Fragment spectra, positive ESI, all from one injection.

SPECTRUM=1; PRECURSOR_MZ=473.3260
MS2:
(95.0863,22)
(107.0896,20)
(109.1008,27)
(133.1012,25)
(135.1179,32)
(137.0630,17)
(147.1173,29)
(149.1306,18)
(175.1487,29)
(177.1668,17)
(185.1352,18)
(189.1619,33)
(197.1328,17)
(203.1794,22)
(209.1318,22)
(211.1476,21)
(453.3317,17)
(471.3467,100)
Composition C29H45O5+; not identified further. A better scan would help confirm this. Observed at 5.9 min.

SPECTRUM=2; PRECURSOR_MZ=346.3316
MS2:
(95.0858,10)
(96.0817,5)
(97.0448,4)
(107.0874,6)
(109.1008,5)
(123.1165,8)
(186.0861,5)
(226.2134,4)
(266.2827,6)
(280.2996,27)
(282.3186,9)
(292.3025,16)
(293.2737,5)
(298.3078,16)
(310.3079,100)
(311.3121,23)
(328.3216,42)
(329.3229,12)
Composition C20H44NO3+; not identified further. A better scan would help confirm this. Observed at 6.1 min.

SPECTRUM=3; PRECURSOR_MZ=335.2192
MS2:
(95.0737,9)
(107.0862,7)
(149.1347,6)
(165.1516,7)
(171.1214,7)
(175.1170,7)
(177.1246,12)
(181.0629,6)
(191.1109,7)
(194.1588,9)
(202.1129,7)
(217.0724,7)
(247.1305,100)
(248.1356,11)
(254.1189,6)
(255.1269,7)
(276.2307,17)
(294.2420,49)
Likely formula C18H32O4 ([M+Na]+, ion C18H32NaO4+). Class: Fatty Acyls. Observed at 6.1 min.
Assigned peaks: 107.0862 = C8H11+ | 177.1246 = C10H18NaO+ | 247.1305 = C13H20NaO3+ loss of C5H12O

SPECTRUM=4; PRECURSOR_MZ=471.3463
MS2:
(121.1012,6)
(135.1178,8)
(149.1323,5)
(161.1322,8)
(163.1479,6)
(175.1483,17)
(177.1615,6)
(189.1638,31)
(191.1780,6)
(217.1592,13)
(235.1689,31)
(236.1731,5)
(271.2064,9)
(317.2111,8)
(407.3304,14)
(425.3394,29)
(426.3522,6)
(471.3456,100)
[M+H]+ of C30H46O4, probably enoxolone, CC1(C(=O)O)CCC2(C)CCC3(C)C(=CC(=O)C4C5(C)CCC(O)C(C)(C)C5CCC43C)C2C1. Class: Prenol lipids. Observed at 6.2 min.
Ranked candidates for C30H46O4 [M+H]+: enoxolone, CC1(C(=O)O)CCC2(C)CCC3(C)C(=CC(=O)C4C5(C)CCC(O)C(C)(C)C5CCC43C)C2C1 0.86 | other 0.14
Assigned peaks: 121.1012 = C9H13+ | 149.1323 = C11H17+ | 161.1322 = C12H17+ | 163.1479 = C12H19+ | 175.1483 = C13H19+ | 189.1638 = C14H21+ | 217.1592 = C15H21O+ | 235.1689 = C15H23O2+ | 271.2064 = C19H27O+ | 317.2111 = C20H29O3+ | 407.3304 = C29H43O+ loss of CH2O2 + H2O | 425.3394 = C29H45O2+ loss of CH2O2 | 471.3456 = C30H47O4+ precursor

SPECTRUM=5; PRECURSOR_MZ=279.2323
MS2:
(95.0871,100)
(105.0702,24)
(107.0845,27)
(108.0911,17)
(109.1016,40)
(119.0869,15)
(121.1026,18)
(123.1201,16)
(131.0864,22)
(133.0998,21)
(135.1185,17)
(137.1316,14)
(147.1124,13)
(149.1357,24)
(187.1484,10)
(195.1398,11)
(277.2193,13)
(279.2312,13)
Composition C18H31O2+; not identified further. Much of the strong signal is not assigned to this ion. Observed at 6.2 min.

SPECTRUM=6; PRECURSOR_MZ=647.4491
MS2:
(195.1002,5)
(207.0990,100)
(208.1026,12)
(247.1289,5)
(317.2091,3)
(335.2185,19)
Tentative composition C36H64NaO8+. Observed at 6.2 min.
Assigned peaks: 207.0990 = C10H16NaO3+ | 335.2185 = C18H32NaO4+

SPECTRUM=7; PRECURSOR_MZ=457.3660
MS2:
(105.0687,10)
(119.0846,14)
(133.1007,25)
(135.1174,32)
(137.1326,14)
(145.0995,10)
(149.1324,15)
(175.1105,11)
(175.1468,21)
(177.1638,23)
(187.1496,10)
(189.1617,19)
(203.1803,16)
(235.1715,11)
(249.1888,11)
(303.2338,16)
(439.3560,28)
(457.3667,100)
Composition C30H49O3+; not identified further. Observed at 6.4 min.

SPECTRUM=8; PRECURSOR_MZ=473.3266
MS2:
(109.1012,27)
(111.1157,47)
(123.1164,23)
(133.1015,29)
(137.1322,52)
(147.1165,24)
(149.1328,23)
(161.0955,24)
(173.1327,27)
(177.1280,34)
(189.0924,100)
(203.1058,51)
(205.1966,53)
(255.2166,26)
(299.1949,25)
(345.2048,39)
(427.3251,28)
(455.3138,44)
Tentative composition C29H45O5+. Observed at 6.7 min.

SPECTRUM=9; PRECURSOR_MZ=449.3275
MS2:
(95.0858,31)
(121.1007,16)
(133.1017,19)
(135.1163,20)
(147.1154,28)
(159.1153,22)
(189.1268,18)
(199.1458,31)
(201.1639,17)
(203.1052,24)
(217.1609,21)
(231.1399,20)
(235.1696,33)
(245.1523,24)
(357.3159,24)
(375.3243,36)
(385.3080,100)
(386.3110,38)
Tentative composition C27H45O5+. Observed at 6.8 min.
Assigned peaks: 95.0858 = C7H11+ | 121.1007 = C9H13+ | 133.1017 = C10H13+ | 135.1163 = C10H15+ | 189.1268 = C13H17O+ | 201.1639 = C15H21+ | 235.1696 = C15H23O2+ | 245.1523 = C16H21O2+ | 357.3159 = C25H41O+ loss of C2H4O4 | 375.3243 = C25H43O2+ loss of C2H2O3 | 385.3080 = C26H41O2+ loss of CH2O2 + H2O

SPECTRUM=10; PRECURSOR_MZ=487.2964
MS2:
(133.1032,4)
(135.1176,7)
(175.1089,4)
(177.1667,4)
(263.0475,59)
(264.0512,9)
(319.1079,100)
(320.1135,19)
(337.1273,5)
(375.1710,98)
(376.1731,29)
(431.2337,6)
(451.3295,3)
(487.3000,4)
Tentatively CC(C)(C)c1cc2c(c(C(C)(C)C)c1)OP(=O)(O)Oc1c(cc(C(C)(C)C)cc1C(C)(C)C)C2 (C29H43O4P, [M+H]+). Observed at 6.8 min.
Ranked candidates for C29H43O4P [M+H]+: CC(C)(C)c1cc2c(c(C(C)(C)C)c1)OP(=O)(O)Oc1c(cc(C(C)(C)C)cc1C(C)(C)C)C2 0.56 | other 0.44
Assigned peaks: 135.1176 = C10H15+ | 319.1079 = C17H20O4P+ | 375.1710 = C21H28O4P+ | 431.2337 = C25H36O4P+ loss of C4H8 | 487.3000 = C29H44O4P+ precursor

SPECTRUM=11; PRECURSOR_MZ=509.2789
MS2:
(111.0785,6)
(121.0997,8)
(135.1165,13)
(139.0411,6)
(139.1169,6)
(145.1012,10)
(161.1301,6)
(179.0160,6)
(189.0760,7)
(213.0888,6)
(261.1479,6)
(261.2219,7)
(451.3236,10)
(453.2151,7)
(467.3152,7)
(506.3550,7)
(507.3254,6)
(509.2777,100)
Composition C29H43NaO4P+; not identified further. Another ion of the same compound would help confirm this. Observed at 6.8 min.

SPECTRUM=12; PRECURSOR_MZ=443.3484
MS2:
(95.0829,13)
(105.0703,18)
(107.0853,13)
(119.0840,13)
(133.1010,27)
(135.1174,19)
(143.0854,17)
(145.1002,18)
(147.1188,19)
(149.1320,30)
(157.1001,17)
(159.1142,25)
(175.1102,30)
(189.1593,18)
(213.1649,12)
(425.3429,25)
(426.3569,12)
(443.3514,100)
Tentative composition C27H48NaO3+. Observed at 6.8 min.

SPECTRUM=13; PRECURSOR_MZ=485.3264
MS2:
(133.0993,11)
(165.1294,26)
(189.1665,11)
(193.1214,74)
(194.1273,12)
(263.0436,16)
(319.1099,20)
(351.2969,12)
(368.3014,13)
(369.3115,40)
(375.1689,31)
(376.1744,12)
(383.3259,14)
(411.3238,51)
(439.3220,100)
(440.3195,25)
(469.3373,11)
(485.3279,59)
Composition C30H45O5+; not identified further. A better scan would help confirm this. Observed at 6.9 min.

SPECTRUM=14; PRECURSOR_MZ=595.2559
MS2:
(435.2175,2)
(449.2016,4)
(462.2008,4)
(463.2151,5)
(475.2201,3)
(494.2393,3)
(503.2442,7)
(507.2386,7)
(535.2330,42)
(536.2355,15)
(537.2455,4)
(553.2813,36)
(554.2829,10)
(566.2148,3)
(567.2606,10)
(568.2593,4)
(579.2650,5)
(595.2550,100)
Likely formula C34H34N4O6 ([M+H]+, ion C34H35N4O6+). Class: Tetrapyrroles and derivatives. Observed at 7.0 min.
Assigned peaks: 449.2016 = C33H25N2+ | 462.2008 = C26H28N3O5+ | 463.2151 = C31H29NO3+• | 475.2201 = C28H31N2O5+ | 507.2386 = C31H31N4O3+ loss of C3H4O3 | 535.2330 = C32H31N4O4+ loss of C2H4O2 | 567.2606 = C33H35N4O5+ loss of CO | 595.2550 = C34H35N4O6+ precursor

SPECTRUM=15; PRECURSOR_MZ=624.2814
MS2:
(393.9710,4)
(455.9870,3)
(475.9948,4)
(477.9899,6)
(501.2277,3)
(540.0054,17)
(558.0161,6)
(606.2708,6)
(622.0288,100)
Tentative composition C35H38N5O6+. Another ion of the same compound would help confirm this. Much of the strong signal is not assigned to this ion. Observed at 7.0 min.

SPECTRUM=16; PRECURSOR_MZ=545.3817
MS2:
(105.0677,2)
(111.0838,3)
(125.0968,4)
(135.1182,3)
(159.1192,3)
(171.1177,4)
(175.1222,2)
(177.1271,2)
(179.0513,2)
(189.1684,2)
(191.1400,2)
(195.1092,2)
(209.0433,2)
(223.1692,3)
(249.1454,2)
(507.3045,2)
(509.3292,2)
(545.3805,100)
Tentative composition C33H53O6+. Observed at 7.1 min.

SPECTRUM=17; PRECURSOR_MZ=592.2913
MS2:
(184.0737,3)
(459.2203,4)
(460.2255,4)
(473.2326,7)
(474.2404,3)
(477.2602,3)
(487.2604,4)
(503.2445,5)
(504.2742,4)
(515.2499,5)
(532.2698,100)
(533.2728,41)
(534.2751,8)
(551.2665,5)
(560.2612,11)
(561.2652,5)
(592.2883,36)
Likely formula C35H37N5O4 ([M+H]+, ion C35H38N5O4+). Class: Tetrapyrroles and derivatives. Observed at 7.2 min.
Assigned peaks: 460.2255 = C32H30NO2+ | 473.2326 = C31H29N4O+ | 487.2604 = C30H35N2O4+ | 503.2445 = C32H31N4O2+ loss of C3H7NO2 | 532.2698 = C33H34N5O2+ loss of C2H4O2 | 551.2665 = C33H35N4O4+ loss of C2H3N | 592.2883 = C35H38N5O4+ precursor

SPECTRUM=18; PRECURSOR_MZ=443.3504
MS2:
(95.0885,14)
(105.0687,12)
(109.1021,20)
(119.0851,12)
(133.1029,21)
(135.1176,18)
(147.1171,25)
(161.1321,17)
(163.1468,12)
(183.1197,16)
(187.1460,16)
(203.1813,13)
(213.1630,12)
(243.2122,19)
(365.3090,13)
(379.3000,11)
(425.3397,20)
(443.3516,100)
Tentative composition C29H47O3+. Observed at 7.2 min.

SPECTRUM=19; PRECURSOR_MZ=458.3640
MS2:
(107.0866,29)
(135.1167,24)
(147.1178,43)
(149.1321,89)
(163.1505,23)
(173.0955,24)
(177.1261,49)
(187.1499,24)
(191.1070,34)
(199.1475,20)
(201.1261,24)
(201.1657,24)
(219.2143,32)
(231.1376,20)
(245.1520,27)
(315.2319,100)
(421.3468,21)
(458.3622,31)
Fragments with one fitting formula: 149.1321 C11H17+, 135.1167 C10H15+. Observed at 7.3 min.

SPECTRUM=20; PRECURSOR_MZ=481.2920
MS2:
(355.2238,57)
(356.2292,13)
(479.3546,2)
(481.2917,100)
Likely formula C28H42O5 ([M+Na]+, ion C28H42NaO5+). Class: Prenol lipids. Observed at 7.3 min.
Ranked candidates for C28H42O5 [M+Na]+: Chaxine B, CC(C)C(C)C=CC(C)C1CCC2C(=CC(=O)OC3(C)CCC(O)CC3=O)C(=O)CCC21C 0.30 | CC(C)C(C)C=CC(C)C1CCC2C(=CC(=O)OC3CCC(C)(O)C(=O)C3)C(=O)CCC21C 0.05 | other 0.65
Assigned peaks: 355.2238 = C21H32NaO3+ | 481.2917 = C28H42NaO5+ precursor

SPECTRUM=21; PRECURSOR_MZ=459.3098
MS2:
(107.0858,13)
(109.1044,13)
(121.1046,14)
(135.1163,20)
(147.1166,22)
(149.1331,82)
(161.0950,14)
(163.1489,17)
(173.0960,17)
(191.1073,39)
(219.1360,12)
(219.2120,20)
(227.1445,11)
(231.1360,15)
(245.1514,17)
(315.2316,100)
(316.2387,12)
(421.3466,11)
Likely formula C28H42O5 ([M+H]+, ion C28H43O5+). A better scan would help confirm this. Observed at 7.3 min.
Assigned peaks: 107.0858 = C8H11+ | 135.1163 = C10H15+ | 147.1166 = C11H15+ | 149.1331 = C11H17+ | 161.0950 = C11H13O+ | 163.1489 = C12H19+ | 173.0960 = C12H13O+ | 191.1073 = C12H15O2+ | 315.2316 = C21H31O2+ | 316.2387 = C21H32O2+•

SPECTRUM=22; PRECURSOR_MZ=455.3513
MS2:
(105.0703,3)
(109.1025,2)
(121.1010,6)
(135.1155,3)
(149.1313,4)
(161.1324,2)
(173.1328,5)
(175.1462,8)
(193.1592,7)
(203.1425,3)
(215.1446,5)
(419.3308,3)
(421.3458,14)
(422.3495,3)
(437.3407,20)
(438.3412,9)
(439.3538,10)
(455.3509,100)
Likely formula C30H46O3 ([M+H]+, ion C30H47O3+). Observed at 7.4 min.

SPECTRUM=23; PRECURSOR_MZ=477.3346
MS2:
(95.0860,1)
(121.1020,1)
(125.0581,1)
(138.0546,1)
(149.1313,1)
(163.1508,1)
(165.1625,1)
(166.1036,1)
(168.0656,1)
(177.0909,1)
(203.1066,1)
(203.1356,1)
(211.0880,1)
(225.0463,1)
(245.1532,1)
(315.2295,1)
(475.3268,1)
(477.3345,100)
Tentative composition C30H46NaO3+. A better scan would help confirm this. Observed at 7.4 min.

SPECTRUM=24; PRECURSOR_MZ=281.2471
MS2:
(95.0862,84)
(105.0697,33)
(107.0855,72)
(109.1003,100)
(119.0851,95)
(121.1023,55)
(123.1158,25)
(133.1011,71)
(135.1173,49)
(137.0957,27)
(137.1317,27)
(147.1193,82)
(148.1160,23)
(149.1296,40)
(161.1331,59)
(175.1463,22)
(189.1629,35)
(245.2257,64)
Composition C18H33O2+; not identified further. Class: Fatty Acyls. A better scan would help confirm this. Observed at 7.4 min.
Assigned peaks: 95.0862 = C7H11+ | 105.0697 = C8H9+ | 107.0855 = C8H11+ | 109.1003 = C8H13+ | 119.0851 = C9H11+ | 123.1158 = C9H15+ | 133.1011 = C10H13+ | 135.1173 = C10H15+ | 137.0957 = C9H13O+ | 137.1317 = C10H17+ | 245.2257 = C18H29+ loss of 2 H2O

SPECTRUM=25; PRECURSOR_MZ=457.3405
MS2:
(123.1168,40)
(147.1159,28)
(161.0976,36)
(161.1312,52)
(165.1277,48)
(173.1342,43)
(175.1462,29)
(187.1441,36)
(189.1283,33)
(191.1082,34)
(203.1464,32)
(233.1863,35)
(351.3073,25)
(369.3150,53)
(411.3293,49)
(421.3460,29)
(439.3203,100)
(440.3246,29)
Fragments with one fitting formula: 165.1277 C11H17O+, 147.1159 C11H15+, 123.1168 C9H15+. Observed at 7.5 min.

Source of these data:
Species: Atta texana
Mass spectrometer: maXis
This injection: setting: fungus garden layer C; material: fungus garden; extract: dichloromethane-methanol (2:1); method: C18 reversed phase LC, maXis Q-TOF, ESI positive
Project: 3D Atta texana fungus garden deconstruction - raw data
